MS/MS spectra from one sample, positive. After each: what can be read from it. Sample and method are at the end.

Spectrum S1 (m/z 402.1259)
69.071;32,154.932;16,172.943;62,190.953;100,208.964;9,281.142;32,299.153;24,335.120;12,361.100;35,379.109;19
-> By mass alone: 69.071 C5H9+. RT = 6.7 min

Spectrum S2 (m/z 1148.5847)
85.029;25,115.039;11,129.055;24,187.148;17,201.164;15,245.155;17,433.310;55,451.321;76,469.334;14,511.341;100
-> C55H90NO24+; most likely C55H86O24 as [M+NH4]+. No structure assigned. RT = 7.0 min.
Peak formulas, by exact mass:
m/z 511.341 C32H47O5+
m/z 451.321 C30H43O3+
m/z 433.310 C30H41O2+
m/z 245.155 C16H21O2+
m/z 201.164 C15H21+
m/z 187.148 C14H19+
m/z 129.055 C6H9O3+
m/z 115.039 C5H7O3+
m/z 85.029 C4H5O2+

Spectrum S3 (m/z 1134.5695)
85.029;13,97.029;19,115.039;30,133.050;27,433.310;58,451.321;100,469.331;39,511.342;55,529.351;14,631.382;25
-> C54H88NO24+; most likely C54H84O24 as [M+NH4]+. No structure assigned. RT = 7.0 min.
Peak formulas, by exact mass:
m/z 631.382 C36H55O9+
m/z 511.342 C32H47O5+
m/z 469.331 C30H45O4+
m/z 451.321 C30H43O3+
m/z 433.310 C30H41O2+
m/z 133.050 C5H9O4+
m/z 115.039 C5H7O3+
m/z 97.029 C5H5O2+
m/z 85.029 C4H5O2+

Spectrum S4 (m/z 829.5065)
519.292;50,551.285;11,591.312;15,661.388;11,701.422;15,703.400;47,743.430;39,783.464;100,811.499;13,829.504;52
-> Tentative composition C42H73N2O14+. This ion alone may not settle the call. RT = 7.4 min.
Peak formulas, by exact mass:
m/z 829.504 C42H73N2O14+ precursor
m/z 811.499 C42H71N2O13+
m/z 783.464 C40H67N2O13+
m/z 743.430 C37H63N2O13+
m/z 703.400 C34H59N2O13+
m/z 701.422 C35H61N2O12+
m/z 591.312 C27H47N2O12+
m/z 551.285 C29H43O10+
m/z 519.292 C24H43N2O10+

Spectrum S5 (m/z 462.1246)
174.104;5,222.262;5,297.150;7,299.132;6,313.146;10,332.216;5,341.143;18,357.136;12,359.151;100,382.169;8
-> Ranked ion formulas (unconfirmed): C22H25ClN3O4S+ 0.08. RT = 8.5 min

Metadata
Source: Drimia
Mass spectrometer: Orbitrap Fusion
Study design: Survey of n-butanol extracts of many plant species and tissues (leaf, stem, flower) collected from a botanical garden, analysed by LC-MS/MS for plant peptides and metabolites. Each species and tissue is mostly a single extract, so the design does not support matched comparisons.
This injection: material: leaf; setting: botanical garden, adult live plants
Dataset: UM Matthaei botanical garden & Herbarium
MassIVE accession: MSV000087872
